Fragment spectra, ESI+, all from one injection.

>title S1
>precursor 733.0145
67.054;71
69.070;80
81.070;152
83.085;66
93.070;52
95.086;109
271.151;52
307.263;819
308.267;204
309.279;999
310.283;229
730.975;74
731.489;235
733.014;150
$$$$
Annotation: By mass alone: 83.085 C6H11+, 69.070 C5H9+. No confident formula. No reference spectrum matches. It comes off at 25.1 min.

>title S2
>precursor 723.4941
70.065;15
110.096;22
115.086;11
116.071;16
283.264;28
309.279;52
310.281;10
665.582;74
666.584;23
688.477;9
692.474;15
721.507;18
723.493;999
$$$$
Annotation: By mass alone: 116.071 C5H10NO2+, 115.086 C5H11N2O+, 70.065 C4H8N+. Possible markers: 70.065 (proline immonium). No confident formula. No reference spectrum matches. It comes off at 26.3 min.

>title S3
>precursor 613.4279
69.069;13 "C5H9+"
70.064;12
81.070;8 "C6H9+"
83.085;7 "C6H11+"
115.087;8
309.278;145
310.282;23
351.301;7
611.531;11
613.428;999 "C32H62NaO9+ (precursor)"
$$$$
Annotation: C32H62NaO9+; most likely C32H62O9 as [M+Na]+. No structure assigned. A better scan would help confirm this. It comes off at 25.5 min.
Possible structures for C32H62O9 [M+Na]+ (probability): CCCCCCCCC=CCCCCCCCC(=O)OCCOCCOCCOCCOCCOCCOCCO (in silico): 15%; other: 85%

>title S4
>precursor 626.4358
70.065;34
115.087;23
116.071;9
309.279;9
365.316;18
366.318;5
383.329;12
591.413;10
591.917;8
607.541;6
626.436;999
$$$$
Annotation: By mass alone: 116.071 C5H10NO2+, 115.087 C5H11N2O+, 70.065 C4H8N+. Possible markers: 70.065 (proline immonium). No confident formula. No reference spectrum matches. It comes off at 25.4 min.

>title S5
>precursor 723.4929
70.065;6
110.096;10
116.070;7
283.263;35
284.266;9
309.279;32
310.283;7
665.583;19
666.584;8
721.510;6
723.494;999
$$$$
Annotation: By mass alone: 116.070 C5H10NO2+, 70.065 C4H8N+. Possible markers: 70.065 (proline immonium). No confident formula. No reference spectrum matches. It comes off at 26.4 min.

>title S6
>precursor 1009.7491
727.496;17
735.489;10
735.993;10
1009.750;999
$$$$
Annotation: C56H106NaO13+; most likely C56H106O13 as [M+Na]+. No structure assigned. A better scan would help confirm this. It comes off at 25.2 min.
Possible structures for C56H106O13 [M+Na]+ (probability): CCCCCCCCC=CCCCCCCCC(=O)OCCOCCOCCOCCOCCOCCOCCOCCOCCOCCOC(=O)CCCCCCCC=CCCCCCCCC (in silico): 13%; other: 87%

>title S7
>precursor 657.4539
283.263;16 "C18H35O2+"
309.279;60
310.283;12
657.454;999 "C34H66NaO10+ (precursor)"
$$$$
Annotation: Likely CCCCCCCCC=CCCCCCCCC(=O)OCCOCCOCCOCCOCCOCCOCCOCCO or a close isomer (C34H66O10, [M+Na]+). It comes off at 25.8 min.
Possible structures for C34H66O10 [M+Na]+ (probability): CCCCCCCCC=CCCCCCCCC(=O)OCCOCCOCCOCCOCCOCCOCCOCCO: 71%; other: 29%

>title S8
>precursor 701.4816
90.977;5
226.951;12
283.264;24 "C18H35O2+"
284.267;6
309.279;40
310.283;11
362.927;7
670.462;7
670.963;7
701.481;999 "C36H70NaO11+ (precursor)"
$$$$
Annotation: [M+Na]+ of C36H70O11; a weak lead is CCCCCCCCC=CCCCCCCCC(=O)OCCOCCOCCOCCOCCOCCOCCOCCOCCO or something close to it. It comes off at 26.1 min.

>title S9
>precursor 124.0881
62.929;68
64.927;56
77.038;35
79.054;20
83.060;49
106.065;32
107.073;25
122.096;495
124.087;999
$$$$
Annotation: Tentative composition C6H10N3+. It comes off at 25.7 min.

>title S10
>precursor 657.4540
283.263;20 "C18H35O2+"
309.279;40
310.283;9
657.454;999 "C34H66NaO10+ (precursor)"
$$$$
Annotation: Likely CCCCCCCCC=CCCCCCCCC(=O)OCCOCCOCCOCCOCCOCCOCCOCCO or a close isomer (C34H66O10, [M+Na]+). It comes off at 25.8 min.
Possible structures for C34H66O10 [M+Na]+ (probability): CCCCCCCCC=CCCCCCCCC(=O)OCCOCCOCCOCCOCCOCCOCCOCCO: 71%; other: 29%

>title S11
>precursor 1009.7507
310.283;5
727.496;19
728.499;8
799.519;10 "C41H76NaO13+"
813.532;5 "C42H78NaO13+"
1009.750;999 "C56H106NaO13+ (precursor)"
$$$$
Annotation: C56H106NaO13+; most likely C56H106O13 as [M+Na]+. No structure assigned. A better scan would help confirm this. It comes off at 25.2 min.
Possible structures for C56H106O13 [M+Na]+ (probability): CCCCCCCCC=CCCCCCCCC(=O)OCCOCCOCCOCCOCCOCCOCCOCCOCCOCCOC(=O)CCCCCCCC=CCCCCCCCC (in silico): 13%; other: 87%

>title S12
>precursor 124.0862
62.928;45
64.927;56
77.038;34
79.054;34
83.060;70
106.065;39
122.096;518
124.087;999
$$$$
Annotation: Tentative composition C6H10N3+. It comes off at 26.2 min.

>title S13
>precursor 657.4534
283.264;15 "C18H35O2+"
309.279;59
310.283;13
626.435;12
626.942;6
657.455;999 "C34H66NaO10+ (precursor)"
$$$$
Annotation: [M+Na]+ of C34H66O10; a weak lead is CCCCCCCCC=CCCCCCCCC(=O)OCCOCCOCCOCCOCCOCCOCCOCCO or something close to it. It comes off at 25.7 min.
Possible structures for C34H66O10 [M+Na]+ (probability): CCCCCCCCC=CCCCCCCCC(=O)OCCOCCOCCOCCOCCOCCOCCOCCO: 70%; other: 30%

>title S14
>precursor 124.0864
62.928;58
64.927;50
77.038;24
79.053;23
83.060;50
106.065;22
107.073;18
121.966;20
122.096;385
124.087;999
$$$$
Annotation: Tentative composition C6H10N3+. It comes off at 25.4 min.

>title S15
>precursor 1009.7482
727.495;21
728.498;6
799.513;8 "C41H76NaO13+"
1009.750;999 "C56H106NaO13+ (precursor)"
$$$$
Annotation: Tentative composition C56H106NaO13+. A better scan would help confirm this. It comes off at 25.2 min.
Possible structures for C56H106O13 [M+Na]+ (probability): CCCCCCCCC=CCCCCCCCC(=O)OCCOCCOCCOCCOCCOCCOCCOCCOCCOCCOC(=O)CCCCCCCC=CCCCCCCCC (in silico): 13%; other: 87%

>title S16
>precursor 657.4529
283.263;20 "C18H35O2+"
284.267;6
309.279;30
310.282;7
657.454;999 "C34H66NaO10+ (precursor)"
$$$$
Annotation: Likely CCCCCCCCC=CCCCCCCCC(=O)OCCOCCOCCOCCOCCOCCOCCOCCO or a close isomer (C34H66O10, [M+Na]+). It comes off at 25.8 min.
Possible structures for C34H66O10 [M+Na]+ (probability): CCCCCCCCC=CCCCCCCCC(=O)OCCOCCOCCOCCOCCOCCOCCOCCO: 71%; other: 29%

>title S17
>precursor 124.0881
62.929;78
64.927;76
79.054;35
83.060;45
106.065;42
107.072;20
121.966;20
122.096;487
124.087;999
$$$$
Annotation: Tentative composition C6H10N3+. It comes off at 25.7 min.

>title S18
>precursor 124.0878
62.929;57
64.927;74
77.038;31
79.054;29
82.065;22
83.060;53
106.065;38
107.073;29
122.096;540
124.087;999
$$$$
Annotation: Tentative composition C6H10N3+. It comes off at 26.0 min.

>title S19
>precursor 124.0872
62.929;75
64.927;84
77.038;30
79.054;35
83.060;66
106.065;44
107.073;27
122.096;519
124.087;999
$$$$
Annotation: Tentative composition C6H10N3+. It comes off at 26.1 min.

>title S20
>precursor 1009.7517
727.496;20
728.499;8
799.515;10 "C41H76NaO13+"
1009.751;999 "C56H106NaO13+ (precursor)"
$$$$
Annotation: C56H106NaO13+; most likely C56H106O13 as [M+Na]+. No structure assigned. A better scan would help confirm this. It comes off at 25.3 min.
Possible structures for C56H106O13 [M+Na]+ (probability): CCCCCCCCC=CCCCCCCCC(=O)OCCOCCOCCOCCOCCOCCOCCOCCOCCOCCOC(=O)CCCCCCCC=CCCCCCCCC (in silico): 13%; other: 87%

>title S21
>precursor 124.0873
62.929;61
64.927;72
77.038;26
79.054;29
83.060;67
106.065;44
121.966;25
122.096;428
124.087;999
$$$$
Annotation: Tentative composition C6H10N3+. It comes off at 25.5 min.

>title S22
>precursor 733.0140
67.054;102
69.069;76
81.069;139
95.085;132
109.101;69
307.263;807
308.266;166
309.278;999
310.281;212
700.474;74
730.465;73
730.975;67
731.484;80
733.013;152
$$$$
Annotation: By mass alone: 69.069 C5H9+. No confident formula. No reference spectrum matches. It comes off at 25.1 min.

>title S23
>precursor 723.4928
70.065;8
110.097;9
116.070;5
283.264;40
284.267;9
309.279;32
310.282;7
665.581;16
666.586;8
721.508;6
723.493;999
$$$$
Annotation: By mass alone: 116.070 C5H10NO2+, 70.065 C4H8N+. Possible markers: 70.065 (proline immonium). No confident formula. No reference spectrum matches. It comes off at 26.4 min.

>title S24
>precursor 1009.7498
226.952;5
727.494;20
728.499;8
735.491;5
799.516;10 "C41H76NaO13+"
813.535;5 "C42H78NaO13+"
1009.750;999 "C56H106NaO13+ (precursor)"
$$$$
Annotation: Tentative composition C56H106NaO13+. A better scan would help confirm this. It comes off at 25.2 min.
Possible structures for C56H106O13 [M+Na]+ (probability): CCCCCCCCC=CCCCCCCCC(=O)OCCOCCOCCOCCOCCOCCOCCOCCOCCOCCOC(=O)CCCCCCCC=CCCCCCCCC (in silico): 13%; other: 87%

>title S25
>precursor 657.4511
283.263;22 "C18H35O2+"
309.279;24
310.282;5
657.455;999 "C34H66NaO10+ (precursor)"
$$$$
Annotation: Likely CCCCCCCCC=CCCCCCCCC(=O)OCCOCCOCCOCCOCCOCCOCCOCCO or a close isomer (C34H66O10, [M+Na]+). It comes off at 25.9 min.
Possible structures for C34H66O10 [M+Na]+ (probability): CCCCCCCCC=CCCCCCCCC(=O)OCCOCCOCCOCCOCCOCCOCCOCCO: 71%; other: 29%

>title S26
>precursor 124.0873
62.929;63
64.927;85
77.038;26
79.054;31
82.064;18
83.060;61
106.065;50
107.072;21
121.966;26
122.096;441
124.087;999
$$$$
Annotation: Tentative composition C6H10N3+. It comes off at 25.6 min.

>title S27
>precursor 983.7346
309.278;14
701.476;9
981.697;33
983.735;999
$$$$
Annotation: Tentative composition C54H104NaO13+. Another ion of the same compound would help confirm this. It comes off at 25.2 min.

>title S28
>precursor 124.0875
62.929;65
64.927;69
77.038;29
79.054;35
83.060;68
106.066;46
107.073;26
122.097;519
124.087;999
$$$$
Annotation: Tentative composition C6H10N3+. It comes off at 26.3 min.

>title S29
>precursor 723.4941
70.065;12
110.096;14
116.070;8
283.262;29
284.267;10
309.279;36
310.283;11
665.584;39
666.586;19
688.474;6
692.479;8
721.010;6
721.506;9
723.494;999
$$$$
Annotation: By mass alone: 116.070 C5H10NO2+, 70.065 C4H8N+. Possible markers: 70.065 (proline immonium). No confident formula. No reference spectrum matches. It comes off at 26.3 min.

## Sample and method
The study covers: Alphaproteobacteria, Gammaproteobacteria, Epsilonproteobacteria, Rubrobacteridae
Acquired on: maXis
Study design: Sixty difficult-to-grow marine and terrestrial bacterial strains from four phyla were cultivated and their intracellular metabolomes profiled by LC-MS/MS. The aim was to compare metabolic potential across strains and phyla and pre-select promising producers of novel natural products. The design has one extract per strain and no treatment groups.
This injection: method: C18 reversed phase, positive ESI, maXis QToF; material: bacterial cells; extract: acetone extract of biomass
Dataset: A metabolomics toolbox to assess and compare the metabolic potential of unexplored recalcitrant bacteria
